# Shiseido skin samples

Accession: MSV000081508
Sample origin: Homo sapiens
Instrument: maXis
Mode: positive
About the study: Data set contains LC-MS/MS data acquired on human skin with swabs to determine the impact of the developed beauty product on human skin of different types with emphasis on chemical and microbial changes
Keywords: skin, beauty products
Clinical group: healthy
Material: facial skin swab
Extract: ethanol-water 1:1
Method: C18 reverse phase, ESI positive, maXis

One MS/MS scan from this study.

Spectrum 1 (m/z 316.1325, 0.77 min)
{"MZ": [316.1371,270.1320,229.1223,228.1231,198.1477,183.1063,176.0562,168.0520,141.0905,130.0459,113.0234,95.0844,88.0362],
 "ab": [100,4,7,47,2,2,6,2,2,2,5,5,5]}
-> Formula candidates: C14H23NO5P+ (score 0.62, explains 76%); C13H22N3O4S+ (score 0.12, explains 76%). The first would be C14H22NO5P as [M+H]+. Under C14H23NO5P+: assigned ions: 198.1477 C11H20NO2+, 141.0905 C8H13O2+, 95.0844 C7H11+.
